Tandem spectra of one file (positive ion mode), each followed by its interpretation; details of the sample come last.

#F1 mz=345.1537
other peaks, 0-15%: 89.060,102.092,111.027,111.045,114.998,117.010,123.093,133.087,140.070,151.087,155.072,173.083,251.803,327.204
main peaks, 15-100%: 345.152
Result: Ion formula C16H25O8+; adduct and structure open. A better scan would help confirm this. It comes off at 103 s.
Peak formulas, by exact mass: 89.060 C4H9O2+; 111.045 C6H7O2+; 345.152 precursor

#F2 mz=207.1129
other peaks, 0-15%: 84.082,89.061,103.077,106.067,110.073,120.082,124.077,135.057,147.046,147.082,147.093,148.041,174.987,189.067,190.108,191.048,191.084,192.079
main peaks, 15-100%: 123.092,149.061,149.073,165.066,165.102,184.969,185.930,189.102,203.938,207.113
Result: Ion C11H15N2O2+, likely [M+H]+ of C11H14N2O2; structure open. It comes off at 105 s.
Peak formulas, by exact mass: 84.082 C5H10N+; 103.077 C5H11O2+; 106.067 C7H8N+; 120.082 C8H10N+ (C3H5NO2 lost); 123.092 C7H11N2+ (C4H4O2 lost); 124.077 C7H10NO+ (C4H5NO lost); 135.057 C7H7N2O+ (C4H8O lost); 147.046 C9H7O2+ (C2H8N2 lost); 147.082 C10H11O+ (CH4N2O lost); 147.093 C9H11N2+ (C2H4O2 lost); 148.041 C8H6NO2+ (C3H9N lost); 149.061 C9H9O2+ (C2H6N2 lost); 149.073 C8H9N2O+ (C3H6O lost); 165.066 C8H9N2O2+ (C3H6 lost); 165.102 C9H13N2O+ (C2H2O lost); 189.102 C11H13N2O+ (H2O lost); 191.084 C10H11N2O2+ (CH4 lost); 207.113 precursor

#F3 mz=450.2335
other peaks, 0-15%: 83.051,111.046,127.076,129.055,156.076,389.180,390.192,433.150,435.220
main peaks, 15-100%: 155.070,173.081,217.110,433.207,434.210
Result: [M+NH4]+ of C20H32O10, probably 1,4,7,14,17,20-hexaoxacyclohexacosane-8,13,21,26-tetrone, O=C1CCCCC(=O)OCCOCCOC(=O)CCCCC(=O)OCCOCCO1. Likely class: Carboxylic acids and derivatives. It comes off at 105 s.
Peak formulas, by exact mass: 83.051 C5H7O+; 111.046 C6H7O2+; 129.055 C6H9O3+; 389.180 C18H29O9+ (C2H7NO lost); 433.207 C20H33O10+ (NH3 lost)
Structure candidates for C20H32O10 [M+NH4]+, most likely first: 1,4,7,14,17,20-hexaoxacyclohexacosane-8,13,21,26-tetrone, O=C1CCCCC(=O)OCCOCCOC(=O)CCCCC(=O)OCCOCCO1 0.74; other 0.26

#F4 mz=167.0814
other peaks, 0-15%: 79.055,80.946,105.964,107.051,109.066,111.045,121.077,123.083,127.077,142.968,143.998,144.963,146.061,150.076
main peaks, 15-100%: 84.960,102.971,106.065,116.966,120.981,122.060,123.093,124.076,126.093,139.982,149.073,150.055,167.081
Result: Ion C8H11N2O2+, likely [M+H]+ of C8H10N2O2; structure open. Some main peaks are unassigned, so the spectrum may be mixed. It comes off at 106 s.

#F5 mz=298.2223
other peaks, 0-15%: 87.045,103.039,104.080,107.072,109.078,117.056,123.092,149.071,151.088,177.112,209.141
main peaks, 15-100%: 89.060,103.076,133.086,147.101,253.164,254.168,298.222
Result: Best ion formula, uncertain: C13H32NO6+. It comes off at 106 s.
Peak formulas, by exact mass: 87.045 C4H7O2+; 89.060 C4H9O2+; 103.039 C4H7O3+; 103.076 C5H11O2+; 117.056 C5H9O3+; 147.101 C7H15O3+; 253.164 C11H25O6+ (C2H7N lost); 298.222 precursor

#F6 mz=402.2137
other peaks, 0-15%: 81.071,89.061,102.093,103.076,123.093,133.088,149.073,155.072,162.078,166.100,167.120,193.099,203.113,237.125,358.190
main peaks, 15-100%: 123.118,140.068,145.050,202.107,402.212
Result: Ion C19H32NO8+, likely [M+H]+ of C19H31NO8; structure open. Likely class: Carboxylic acids and derivatives. A better scan would help confirm this. It comes off at 107 s.
Peak formulas, by exact mass: 89.061 C4H9O2+; 102.093 C5H12NO+; 103.076 C5H11O2+; 123.118 C9H15+; 145.050 C6H9O4+; 202.107 C9H16NO4+; 358.190 C17H28NO7+ (C2H4O lost); 402.212 precursor
Structure candidates for C19H31NO8 [M+H]+, most likely first: CC1(C)CC(OC(=O)CCC(=O)O)CC(C)(C)N1CCOC(=O)CCC(=O)O (in silico) 0.18; other 0.82

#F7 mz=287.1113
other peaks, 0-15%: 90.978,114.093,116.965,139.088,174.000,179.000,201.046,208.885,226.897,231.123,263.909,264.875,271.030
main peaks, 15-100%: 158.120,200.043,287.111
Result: Ion C12H16N4NaO3+, likely [M+Na]+ of C12H16N4O3; structure open. Another ion of the same compound would help confirm this. It comes off at 108 s.
Peak formulas, by exact mass: 114.093 C6H12NO+; 200.043 C8H7N3NaO2+ (C4H9NO lost); 287.111 precursor

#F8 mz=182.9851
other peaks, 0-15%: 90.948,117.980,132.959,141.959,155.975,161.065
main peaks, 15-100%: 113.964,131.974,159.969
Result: Likely inorganic or metal-containing ion. It comes off at 108 s.

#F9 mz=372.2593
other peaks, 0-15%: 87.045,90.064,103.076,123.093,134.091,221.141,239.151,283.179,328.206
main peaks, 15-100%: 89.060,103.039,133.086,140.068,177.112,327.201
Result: Ion C16H38NO8+, likely [M+NH4]+ of C16H34O8; structure open. Likely class: Organooxygen compounds. A better scan would help confirm this. It comes off at 110 s.
Peak formulas, by exact mass: 87.045 C4H7O2+; 89.060 C4H9O2+; 103.039 C4H7O3+; 103.076 C5H11O2+; 177.112 C8H17O4+; 327.201 C14H31O8+ (C2H7N lost)
Structure candidates for C16H34O8 [M+NH4]+, most likely first: CCOCCOCCOCCOCCOCCOCCOCCO 0.16; other 0.84

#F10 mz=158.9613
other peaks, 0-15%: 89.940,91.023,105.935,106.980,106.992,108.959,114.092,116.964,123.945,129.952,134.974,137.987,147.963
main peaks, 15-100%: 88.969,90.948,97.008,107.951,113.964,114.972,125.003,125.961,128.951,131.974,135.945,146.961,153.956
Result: Likely inorganic or metal-containing ion. It comes off at 111 s.

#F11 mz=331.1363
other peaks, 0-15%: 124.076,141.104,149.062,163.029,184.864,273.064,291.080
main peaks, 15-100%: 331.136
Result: Best ion formula, uncertain: C13H24NaO8+. Another ion of the same compound would help confirm this. It comes off at 111 s.

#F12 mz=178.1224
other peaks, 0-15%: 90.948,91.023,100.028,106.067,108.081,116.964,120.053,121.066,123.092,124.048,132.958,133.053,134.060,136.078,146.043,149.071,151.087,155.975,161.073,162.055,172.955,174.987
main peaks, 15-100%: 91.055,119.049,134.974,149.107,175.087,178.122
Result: Ion C11H16NO+, likely [M+H]+ of C11H15NO; structure open. It comes off at 111 s.

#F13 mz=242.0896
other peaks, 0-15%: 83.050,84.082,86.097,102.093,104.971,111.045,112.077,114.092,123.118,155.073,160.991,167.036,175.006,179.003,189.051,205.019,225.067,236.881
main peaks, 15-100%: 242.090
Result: Ion formula C11H13N3NaO2+; adduct and structure open. Another ion of the same compound would help confirm this. It comes off at 112 s.

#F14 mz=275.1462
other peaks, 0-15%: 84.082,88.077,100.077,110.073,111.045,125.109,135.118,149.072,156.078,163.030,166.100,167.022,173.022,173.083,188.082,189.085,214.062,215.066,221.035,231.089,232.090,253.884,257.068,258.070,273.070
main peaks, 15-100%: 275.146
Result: Small ions: 135.118 C10H15+, 125.109 C7H13N2+, 88.077 C4H10NO+, 84.082 C5H10N+. Often a marker: 84.082 (lysine or pipecolate immonium); isomers are possible. It comes off at 112 s.

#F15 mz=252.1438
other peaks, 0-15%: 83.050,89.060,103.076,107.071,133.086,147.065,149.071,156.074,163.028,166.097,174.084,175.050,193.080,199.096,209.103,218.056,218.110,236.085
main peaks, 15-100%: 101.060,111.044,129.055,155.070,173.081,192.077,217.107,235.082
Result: Tentatively 6-[2-(2-hydroxyethoxy)ethoxy]-6-oxohexanoic acid, O=C(O)CCCCC(=O)OCCOCCO or a related isomer (C10H18O6, [M+NH4]+). It comes off at 113 s.
Peak formulas, by exact mass: 83.050 C5H7O+; 89.060 C4H9O2+; 101.060 C5H9O2+; 103.076 C5H11O2+; 107.071 C4H11O3+; 111.044 C6H7O2+; 129.055 C6H9O3+; 147.065 C6H11O4+; 199.096 C10H15O4+ (2 H2O + NH3 lost); 209.103 C8H17O6+ (C2H5N lost); 217.107 C10H17O5+ (H2O + NH3 lost)
Structure candidates for C10H18O6 [M+NH4]+, most likely first: 6-[2-(2-hydroxyethoxy)ethoxy]-6-oxohexanoic acid, O=C(O)CCCCC(=O)OCCOCCO 0.41; bis(2-hydroxyethyl) hexanedioate, O=C(CCCCC(=O)OCCO)OCCO 0.22; bis(2-hydroxyethyl) 3-methylpentanedioate, CC(CC(=O)OCCO)CC(=O)OCCO 0.04; other 0.33

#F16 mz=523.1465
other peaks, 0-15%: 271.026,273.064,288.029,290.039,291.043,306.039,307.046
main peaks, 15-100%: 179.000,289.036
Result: Ranked ion formulas (unconfirmed): C23H28N2O10P+, score 0.08. It comes off at 114 s.

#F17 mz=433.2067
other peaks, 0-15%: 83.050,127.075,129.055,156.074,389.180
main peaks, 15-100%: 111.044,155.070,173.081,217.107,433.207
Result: Tentatively 1,4,7,14,17,20-hexaoxacyclohexacosane-8,13,21,26-tetrone, O=C1CCCCC(=O)OCCOCCOC(=O)CCCCC(=O)OCCOCCO1 (C20H32O10, [M+H]+). Likely class: Carboxylic acids and derivatives. It comes off at 115 s.
Peak formulas, by exact mass: 83.050 C5H7O+; 111.044 C6H7O2+; 127.075 C7H11O2+; 129.055 C6H9O3+; 217.107 C10H17O5+; 389.180 C18H29O9+ (C2H4O lost); 433.207 precursor
Structure candidates for C20H32O10 [M+H]+, most likely first: 1,4,7,14,17,20-hexaoxacyclohexacosane-8,13,21,26-tetrone, O=C1CCCCC(=O)OCCOCCOC(=O)CCCCC(=O)OCCOCCO1 0.67; other 0.33

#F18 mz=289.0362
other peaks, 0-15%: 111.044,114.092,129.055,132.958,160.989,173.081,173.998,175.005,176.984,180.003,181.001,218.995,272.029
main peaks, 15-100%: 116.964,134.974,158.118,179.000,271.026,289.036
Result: Likely metal adduct ion. It comes off at 116 s.

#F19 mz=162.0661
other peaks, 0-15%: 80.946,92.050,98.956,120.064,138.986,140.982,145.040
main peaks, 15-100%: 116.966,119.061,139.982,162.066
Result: Ion C8H8N3O+, likely [M+H]+ of C8H7N3O; structure open. It comes off at 117 s.

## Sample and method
Species: Homo sapiens
Acquired on: Q Exactive
Study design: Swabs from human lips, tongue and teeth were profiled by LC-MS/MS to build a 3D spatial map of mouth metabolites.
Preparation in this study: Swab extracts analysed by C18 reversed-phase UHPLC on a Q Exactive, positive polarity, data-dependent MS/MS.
Material: mouth swab
Method: C18 RP-UHPLC, Q Exactive, positive mode
Data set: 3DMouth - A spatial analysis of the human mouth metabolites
